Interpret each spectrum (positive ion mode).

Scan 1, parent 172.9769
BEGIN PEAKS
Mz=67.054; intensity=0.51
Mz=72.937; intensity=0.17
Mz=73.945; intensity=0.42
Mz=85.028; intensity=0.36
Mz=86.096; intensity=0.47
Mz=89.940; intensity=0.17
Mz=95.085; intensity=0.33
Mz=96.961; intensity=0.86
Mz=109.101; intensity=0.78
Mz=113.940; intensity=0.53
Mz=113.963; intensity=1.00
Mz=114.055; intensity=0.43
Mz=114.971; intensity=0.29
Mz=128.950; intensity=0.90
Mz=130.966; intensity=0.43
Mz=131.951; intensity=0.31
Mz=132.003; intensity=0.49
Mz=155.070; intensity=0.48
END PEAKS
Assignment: Reads as inorganic or metal-containing ion. Elutes at 1.5 min.

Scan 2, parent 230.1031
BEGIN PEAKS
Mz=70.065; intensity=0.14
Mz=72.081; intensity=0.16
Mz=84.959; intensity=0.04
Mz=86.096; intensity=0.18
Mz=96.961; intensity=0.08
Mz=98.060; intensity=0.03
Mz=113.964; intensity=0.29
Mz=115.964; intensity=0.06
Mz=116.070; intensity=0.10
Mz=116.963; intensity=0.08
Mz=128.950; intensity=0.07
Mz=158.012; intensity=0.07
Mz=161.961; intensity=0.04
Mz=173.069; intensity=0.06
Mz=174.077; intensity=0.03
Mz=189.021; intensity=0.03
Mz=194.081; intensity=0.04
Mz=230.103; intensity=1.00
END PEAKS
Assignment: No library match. Formula: undetermined. Precursor loses 2 H2O to 194.081, C5H8O4 to 98.060. Low-mass fragments fit 116.070 C5H10NO2+, 98.060 C5H8NO+, 86.096 C5H12N+, 72.081 C4H10N+, 70.065 C4H8N+. Elutes at 1.7 min.

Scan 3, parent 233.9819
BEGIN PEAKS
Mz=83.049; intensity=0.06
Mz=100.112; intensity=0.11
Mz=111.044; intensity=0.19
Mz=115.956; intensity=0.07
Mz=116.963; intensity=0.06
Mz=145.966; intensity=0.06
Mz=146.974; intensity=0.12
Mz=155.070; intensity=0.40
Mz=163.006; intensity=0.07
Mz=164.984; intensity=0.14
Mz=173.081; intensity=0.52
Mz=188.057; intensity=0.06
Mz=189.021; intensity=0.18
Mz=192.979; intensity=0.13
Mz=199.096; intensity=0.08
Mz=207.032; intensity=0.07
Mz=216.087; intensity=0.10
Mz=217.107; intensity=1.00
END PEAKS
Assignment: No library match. Formula: undetermined. Elutes at 1.6 min.

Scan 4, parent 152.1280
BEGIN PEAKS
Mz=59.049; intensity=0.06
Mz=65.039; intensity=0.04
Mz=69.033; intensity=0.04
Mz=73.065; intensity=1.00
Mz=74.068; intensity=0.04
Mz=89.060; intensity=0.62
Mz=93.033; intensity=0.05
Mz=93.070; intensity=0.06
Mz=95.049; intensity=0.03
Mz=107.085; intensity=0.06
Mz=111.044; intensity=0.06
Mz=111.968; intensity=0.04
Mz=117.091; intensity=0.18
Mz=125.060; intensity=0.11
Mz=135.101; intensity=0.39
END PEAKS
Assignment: [M+NH4]+ of C6H14O3; a weak lead is 2-(2-Ethoxyethoxy)ethanol, CCOCCOCCO or something close to it. Elutes at 1.5 min.
Annotated peaks: 59.049: C3H7O+ (C3H11NO2 lost); 65.039: C5H5+ (CH13NO3 lost); 73.065: C4H9O+ (C2H9NO2 lost); 89.060: C4H9O2+ (C2H9NO lost); 117.091: C6H13O2+ (H2O + NH3 lost); 135.101: C6H15O3+ (NH3 lost)
Structure candidates for C6H14O3 [M+NH4]+, most likely first: 2-(2-Ethoxyethoxy)ethanol, CCOCCOCCO (0.39); other (0.61)

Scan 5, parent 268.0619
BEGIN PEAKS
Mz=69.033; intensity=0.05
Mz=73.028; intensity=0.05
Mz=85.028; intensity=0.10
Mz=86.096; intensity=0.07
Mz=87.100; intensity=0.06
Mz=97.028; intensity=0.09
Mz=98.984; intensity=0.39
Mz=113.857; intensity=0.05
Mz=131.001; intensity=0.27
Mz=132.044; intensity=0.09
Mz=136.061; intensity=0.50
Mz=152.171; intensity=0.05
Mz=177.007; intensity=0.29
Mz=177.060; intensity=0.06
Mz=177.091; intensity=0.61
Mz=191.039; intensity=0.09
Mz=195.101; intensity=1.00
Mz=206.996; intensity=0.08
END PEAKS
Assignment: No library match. Formula: undetermined. Low-mass fragments fit 97.028 C5H5O2+, 85.028 C4H5O2+. Elutes at 1.5 min.

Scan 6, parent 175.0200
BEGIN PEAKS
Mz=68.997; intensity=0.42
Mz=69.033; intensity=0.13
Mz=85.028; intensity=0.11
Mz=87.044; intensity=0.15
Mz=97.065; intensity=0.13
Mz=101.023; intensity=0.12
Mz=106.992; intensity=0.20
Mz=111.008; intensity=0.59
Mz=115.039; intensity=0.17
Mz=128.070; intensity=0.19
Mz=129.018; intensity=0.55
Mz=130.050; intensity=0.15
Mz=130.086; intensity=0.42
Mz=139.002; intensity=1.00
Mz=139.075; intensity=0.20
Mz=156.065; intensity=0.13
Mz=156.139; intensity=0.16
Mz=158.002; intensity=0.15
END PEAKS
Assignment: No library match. Formula: undetermined. Elutes at 1.8 min.

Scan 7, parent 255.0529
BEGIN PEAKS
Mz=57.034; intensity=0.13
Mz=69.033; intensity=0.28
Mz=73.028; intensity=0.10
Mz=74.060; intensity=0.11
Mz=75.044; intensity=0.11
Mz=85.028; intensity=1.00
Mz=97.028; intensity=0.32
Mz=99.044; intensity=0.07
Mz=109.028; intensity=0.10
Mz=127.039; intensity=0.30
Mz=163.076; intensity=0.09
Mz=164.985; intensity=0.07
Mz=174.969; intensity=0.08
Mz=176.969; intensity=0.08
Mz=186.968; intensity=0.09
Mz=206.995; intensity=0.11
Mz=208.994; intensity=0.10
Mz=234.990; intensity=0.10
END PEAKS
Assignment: Tentative composition C8H15O7S+. Elutes at 1.5 min.
Annotated peaks: 57.034: C3H5O+ (C5H10O6S lost); 69.033: C4H5O+ (C4H10O6S lost); 73.028: C3H5O2+ (C5H10O5S lost); 75.044: C3H7O2+ (C5H8O5S lost); 85.028: C4H5O2+ (C4H10O5S lost); 97.028: C5H5O2+ (C3H10O5S lost); 99.044: C5H7O2+ (C3H8O5S lost); 109.028: C6H5O2+ (C2H10O5S lost); 127.039: C6H7O3+ (C2H8O4S lost); 164.985: C4H5O5S+ (C4H10O2 lost); 174.969: C5H3O5S+ (C3H12O2 lost); 206.995: C6H7O6S+ (C2H8O lost)

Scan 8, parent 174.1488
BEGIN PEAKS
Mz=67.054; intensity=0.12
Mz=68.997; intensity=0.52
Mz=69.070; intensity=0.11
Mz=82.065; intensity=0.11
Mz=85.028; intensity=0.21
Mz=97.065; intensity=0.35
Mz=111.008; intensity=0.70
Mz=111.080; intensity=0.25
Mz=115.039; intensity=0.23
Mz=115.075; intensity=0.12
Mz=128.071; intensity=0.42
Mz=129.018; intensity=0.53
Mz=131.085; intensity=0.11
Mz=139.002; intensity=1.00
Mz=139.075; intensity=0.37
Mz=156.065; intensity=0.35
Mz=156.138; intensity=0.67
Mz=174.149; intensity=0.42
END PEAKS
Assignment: Ion C9H20NO2+, likely [M+H]+ of C9H19NO2; structure open. Elutes at 1.8 min.

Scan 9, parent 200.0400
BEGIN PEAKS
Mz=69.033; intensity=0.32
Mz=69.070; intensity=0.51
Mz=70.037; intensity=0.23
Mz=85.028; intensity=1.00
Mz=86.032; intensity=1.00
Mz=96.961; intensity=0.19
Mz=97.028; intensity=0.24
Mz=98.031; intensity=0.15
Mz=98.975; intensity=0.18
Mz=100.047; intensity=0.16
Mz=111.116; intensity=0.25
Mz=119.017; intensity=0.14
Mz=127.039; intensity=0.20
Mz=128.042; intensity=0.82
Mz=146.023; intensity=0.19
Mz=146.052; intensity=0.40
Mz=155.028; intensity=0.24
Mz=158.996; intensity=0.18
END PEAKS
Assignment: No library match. Formula: undetermined. Elutes at 1.4 min.

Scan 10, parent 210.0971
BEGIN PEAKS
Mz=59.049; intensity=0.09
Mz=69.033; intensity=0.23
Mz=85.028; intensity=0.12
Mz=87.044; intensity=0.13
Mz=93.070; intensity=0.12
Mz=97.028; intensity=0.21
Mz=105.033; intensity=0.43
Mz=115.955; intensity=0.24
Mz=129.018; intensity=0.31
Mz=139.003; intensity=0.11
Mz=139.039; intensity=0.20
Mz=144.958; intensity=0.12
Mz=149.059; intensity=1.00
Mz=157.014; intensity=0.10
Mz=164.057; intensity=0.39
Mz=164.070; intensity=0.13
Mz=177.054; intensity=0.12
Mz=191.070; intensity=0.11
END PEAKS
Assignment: Tentative composition C7H16NO6+. The call may need more than this one scan. Elutes at 1.6 min.

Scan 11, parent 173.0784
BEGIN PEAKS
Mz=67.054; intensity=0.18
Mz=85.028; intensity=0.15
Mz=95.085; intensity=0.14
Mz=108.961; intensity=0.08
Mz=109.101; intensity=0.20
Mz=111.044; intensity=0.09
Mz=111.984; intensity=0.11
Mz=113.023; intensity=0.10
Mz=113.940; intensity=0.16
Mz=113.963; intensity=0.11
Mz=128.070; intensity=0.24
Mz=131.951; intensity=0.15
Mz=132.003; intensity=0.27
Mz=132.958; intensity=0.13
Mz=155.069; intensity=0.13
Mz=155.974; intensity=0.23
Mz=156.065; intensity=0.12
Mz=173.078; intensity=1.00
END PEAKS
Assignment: Tentative composition C6H14NaO4+. The call may need more than this one scan. Much of the strong signal is not assigned to this ion. Elutes at 1.7 min.

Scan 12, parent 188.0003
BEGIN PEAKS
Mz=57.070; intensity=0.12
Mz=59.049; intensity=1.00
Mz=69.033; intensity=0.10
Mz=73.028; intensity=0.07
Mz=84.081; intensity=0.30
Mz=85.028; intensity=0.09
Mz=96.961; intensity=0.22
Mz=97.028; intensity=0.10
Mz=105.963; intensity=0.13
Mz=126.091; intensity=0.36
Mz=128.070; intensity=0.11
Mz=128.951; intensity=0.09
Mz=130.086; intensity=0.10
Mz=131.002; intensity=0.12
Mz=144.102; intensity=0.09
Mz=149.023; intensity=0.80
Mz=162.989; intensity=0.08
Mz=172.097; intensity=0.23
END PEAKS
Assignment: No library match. Formula: undetermined. Low-mass fragments fit 97.028 C5H5O2+, 85.028 C4H5O2+, 73.028 C3H5O2+. Elutes at 1.4 min.

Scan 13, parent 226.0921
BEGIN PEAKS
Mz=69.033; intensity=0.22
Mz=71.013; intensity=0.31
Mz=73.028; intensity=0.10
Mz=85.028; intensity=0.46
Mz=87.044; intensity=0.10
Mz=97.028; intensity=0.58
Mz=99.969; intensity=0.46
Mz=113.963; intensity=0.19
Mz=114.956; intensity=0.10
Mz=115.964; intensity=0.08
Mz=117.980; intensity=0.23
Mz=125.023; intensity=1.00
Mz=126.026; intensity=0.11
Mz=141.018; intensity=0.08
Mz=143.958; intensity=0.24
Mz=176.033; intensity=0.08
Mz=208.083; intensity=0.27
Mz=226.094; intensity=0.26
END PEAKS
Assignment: Tentative composition C7H16NO7+. The call may need more than this one scan. Elutes at 1.5 min.
Annotated peaks: 69.033: C4H5O+ (C3H11NO6 lost); 71.013: C3H3O2+ (C4H13NO5 lost); 73.028: C3H5O2+ (C4H11NO5 lost); 85.028: C4H5O2+ (C3H11NO5 lost); 87.044: C4H7O2+ (C3H9NO5 lost); 97.028: C5H5O2+ (C2H11NO5 lost); 125.023: C6H5O3+ (CH11NO4 lost); 141.018: C6H5O4+ (CH11NO3 lost); 226.094: precursor
Structure candidates for C7H12O7 [M+NH4]+, most likely first: O=COC1OC(C(O)CO)C(O)C1O (0.05); [3,4,5-trihydroxy-6-(hydroxymethyl)oxan-2-yl] formate, O=COC1OC(CO)C(O)C(O)C1O (in silico) (0.04); (3,4,5-trihydroxy-6-methoxyoxan-2-yl) formate, COC1OC(OC=O)C(O)C(O)C1O (0.03); other (0.88)

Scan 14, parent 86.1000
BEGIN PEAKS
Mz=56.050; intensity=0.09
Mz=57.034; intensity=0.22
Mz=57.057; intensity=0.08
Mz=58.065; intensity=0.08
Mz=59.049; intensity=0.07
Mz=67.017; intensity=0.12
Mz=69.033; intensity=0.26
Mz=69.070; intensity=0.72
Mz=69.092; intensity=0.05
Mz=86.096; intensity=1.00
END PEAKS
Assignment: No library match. Formula: undetermined. Elutes at 1.5 min.

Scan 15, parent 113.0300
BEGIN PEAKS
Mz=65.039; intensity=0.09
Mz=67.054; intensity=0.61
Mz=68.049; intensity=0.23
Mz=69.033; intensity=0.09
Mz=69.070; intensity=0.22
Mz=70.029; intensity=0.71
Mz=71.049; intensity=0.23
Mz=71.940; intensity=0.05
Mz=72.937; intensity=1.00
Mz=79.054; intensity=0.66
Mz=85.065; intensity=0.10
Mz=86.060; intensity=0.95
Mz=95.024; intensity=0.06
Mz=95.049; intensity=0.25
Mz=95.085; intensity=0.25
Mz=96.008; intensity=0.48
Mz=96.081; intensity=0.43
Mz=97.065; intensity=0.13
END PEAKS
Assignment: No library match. Formula: undetermined. Low-mass fragments fit 68.049 C4H6N+, 67.054 C5H7+, 65.039 C5H5+. Elutes at 1.7 min.

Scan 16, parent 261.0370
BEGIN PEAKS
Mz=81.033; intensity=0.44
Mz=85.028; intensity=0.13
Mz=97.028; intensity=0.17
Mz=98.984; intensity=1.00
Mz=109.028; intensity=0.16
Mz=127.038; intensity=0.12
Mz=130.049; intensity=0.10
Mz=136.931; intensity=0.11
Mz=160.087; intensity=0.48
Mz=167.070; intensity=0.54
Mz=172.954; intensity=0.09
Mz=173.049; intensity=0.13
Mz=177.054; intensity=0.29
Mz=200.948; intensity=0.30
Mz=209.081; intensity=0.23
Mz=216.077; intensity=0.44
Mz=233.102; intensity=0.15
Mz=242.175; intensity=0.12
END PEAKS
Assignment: Ion C6H14O9P+, likely [M+H]+ of C6H13O9P; structure open. Much of the strong signal is not assigned to this ion. Elutes at 1.8 min.

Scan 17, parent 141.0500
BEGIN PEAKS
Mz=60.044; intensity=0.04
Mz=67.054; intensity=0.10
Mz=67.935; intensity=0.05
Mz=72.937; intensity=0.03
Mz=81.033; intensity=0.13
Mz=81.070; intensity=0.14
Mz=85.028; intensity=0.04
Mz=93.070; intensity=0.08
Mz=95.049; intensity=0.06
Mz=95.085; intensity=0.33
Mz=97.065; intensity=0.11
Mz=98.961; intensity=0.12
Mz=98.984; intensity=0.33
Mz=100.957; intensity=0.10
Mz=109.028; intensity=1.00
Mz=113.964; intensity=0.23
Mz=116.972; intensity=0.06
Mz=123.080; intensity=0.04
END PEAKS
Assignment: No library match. Formula: undetermined. Low-mass fragments fit 81.070 C6H9+, 67.054 C5H7+. Elutes at 1.9 min.

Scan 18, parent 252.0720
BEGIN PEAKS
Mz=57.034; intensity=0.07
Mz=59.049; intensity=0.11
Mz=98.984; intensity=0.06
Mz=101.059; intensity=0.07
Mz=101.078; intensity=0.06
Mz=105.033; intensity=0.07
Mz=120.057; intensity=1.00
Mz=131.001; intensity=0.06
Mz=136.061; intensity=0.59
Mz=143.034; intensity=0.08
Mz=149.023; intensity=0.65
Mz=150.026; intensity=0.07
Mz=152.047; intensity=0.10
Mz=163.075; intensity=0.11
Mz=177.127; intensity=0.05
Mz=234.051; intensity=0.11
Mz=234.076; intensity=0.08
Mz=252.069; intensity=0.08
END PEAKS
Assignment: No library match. Formula: undetermined. Low-mass fragments fit 59.049 C3H7O+, 57.034 C3H5O+. Elutes at 1.6 min.

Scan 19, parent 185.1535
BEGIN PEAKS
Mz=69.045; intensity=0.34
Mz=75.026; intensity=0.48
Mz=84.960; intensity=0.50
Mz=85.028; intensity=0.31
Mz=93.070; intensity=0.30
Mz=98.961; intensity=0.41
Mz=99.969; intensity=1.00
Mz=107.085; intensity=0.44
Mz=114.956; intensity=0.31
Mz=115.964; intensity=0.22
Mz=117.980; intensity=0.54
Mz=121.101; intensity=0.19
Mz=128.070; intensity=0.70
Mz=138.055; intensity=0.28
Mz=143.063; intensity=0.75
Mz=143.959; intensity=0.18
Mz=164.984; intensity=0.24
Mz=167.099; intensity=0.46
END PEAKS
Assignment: Ion C11H21O2+, likely [M+H]+ of C11H20O2; structure open. Much of the strong signal is not assigned to this ion. Elutes at 1.5 min.

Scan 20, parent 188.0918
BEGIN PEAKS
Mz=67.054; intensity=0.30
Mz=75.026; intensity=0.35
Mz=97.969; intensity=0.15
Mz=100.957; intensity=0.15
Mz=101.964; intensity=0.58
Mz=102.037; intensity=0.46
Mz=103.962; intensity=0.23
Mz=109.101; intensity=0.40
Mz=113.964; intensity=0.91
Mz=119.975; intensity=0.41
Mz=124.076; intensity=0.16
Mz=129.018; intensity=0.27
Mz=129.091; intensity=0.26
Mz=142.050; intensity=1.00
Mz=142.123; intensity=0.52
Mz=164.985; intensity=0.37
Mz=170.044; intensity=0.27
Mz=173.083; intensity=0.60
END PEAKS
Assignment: Ion C8H14NO4+, likely [M+H]+ of C8H13NO4; structure open. Much of the strong signal is not assigned to this ion. Elutes at 1.7 min.

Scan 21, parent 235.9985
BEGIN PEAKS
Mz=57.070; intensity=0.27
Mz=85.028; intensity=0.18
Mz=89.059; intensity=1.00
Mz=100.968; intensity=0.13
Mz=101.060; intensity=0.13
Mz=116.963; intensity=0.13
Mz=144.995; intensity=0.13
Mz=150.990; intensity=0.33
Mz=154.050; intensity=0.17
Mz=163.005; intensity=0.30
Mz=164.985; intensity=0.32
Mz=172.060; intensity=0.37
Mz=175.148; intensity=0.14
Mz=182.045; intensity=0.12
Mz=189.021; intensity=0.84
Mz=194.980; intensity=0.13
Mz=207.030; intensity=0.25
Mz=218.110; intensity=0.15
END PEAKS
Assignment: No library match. Formula: undetermined. Low-mass fragments fit 85.028 C4H5O2+. Elutes at 1.5 min.

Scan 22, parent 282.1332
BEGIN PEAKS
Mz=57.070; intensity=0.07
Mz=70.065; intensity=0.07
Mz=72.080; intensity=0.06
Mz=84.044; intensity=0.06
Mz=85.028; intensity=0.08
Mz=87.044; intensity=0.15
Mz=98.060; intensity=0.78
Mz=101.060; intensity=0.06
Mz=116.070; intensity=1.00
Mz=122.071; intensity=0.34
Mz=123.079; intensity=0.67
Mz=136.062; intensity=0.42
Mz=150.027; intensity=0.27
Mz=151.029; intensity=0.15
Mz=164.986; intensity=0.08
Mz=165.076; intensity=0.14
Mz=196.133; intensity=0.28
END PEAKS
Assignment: Ion C14H20NO5+, likely [M+H]+ of C14H19NO5; structure open. Elutes at 1.7 min.
Annotated peaks: 57.070: C4H9+; 70.065: C4H8N+; 72.080: C4H10N+; 84.044: C4H6NO+ (C10H14O4 lost); 85.028: C4H5O2+ (C10H15NO3 lost); 87.044: C4H7O2+ (C10H13NO3 lost); 98.060: C5H8NO+ (C9H12O4 lost); 101.060: C5H9O2+ (C9H11NO3 lost); 116.070: C5H10NO2+ (C9H10O3 lost); 165.076: C6H13O5+ (C8H7N lost); 196.133: C11H18NO2+ (C3H2O3 lost)
Structure candidates for C14H19NO5 [M+H]+, most likely first: COC1OC2COC(c3ccccc3)OC2C(O)C1N (0.26); other (0.74)

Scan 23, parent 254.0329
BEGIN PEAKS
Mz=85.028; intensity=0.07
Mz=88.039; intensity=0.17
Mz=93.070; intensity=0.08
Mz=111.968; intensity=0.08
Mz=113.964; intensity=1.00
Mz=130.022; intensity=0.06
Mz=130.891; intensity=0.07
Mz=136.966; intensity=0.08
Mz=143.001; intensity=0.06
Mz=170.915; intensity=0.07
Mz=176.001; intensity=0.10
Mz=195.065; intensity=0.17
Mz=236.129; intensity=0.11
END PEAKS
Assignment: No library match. Candidate ion formulas, none certain: C7H12NO7S+ (55% of fragment height). Low-mass fragments fit 93.070 C7H9+, 88.039 C3H6NO2+, 85.028 C4H5O2+. Elutes at 1.8 min.

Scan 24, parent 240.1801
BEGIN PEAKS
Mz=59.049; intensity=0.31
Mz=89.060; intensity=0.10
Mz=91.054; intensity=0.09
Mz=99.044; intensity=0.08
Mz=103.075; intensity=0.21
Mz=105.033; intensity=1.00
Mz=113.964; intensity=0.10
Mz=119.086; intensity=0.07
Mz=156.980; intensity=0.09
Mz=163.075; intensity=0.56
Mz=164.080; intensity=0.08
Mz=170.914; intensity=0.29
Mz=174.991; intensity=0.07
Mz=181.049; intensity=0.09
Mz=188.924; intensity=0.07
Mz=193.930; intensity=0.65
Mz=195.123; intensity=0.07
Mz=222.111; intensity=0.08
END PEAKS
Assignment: The ion is C10H26NO5+. Elutes at 1.8 min.

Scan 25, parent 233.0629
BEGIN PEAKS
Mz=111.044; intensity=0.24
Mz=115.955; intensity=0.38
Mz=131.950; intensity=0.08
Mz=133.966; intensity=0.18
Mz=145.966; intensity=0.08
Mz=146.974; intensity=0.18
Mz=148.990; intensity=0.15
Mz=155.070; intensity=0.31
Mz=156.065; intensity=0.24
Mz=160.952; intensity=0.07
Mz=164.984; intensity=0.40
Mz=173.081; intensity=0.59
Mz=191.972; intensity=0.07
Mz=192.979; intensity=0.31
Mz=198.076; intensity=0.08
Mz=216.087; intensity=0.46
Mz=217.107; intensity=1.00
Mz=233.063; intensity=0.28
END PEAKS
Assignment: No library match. Formula: undetermined. Elutes at 1.5 min.

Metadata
The study covers: Bacteria, Fungi
MS platform: Q Exactive Plus
Material: wood shavings extract
Extract: 50% methanol soak
Method: reverse phase LC-MS/MS, Q Exactive Plus
Title: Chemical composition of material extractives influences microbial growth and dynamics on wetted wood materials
Tags: metabolomics, built environment, wood
Repository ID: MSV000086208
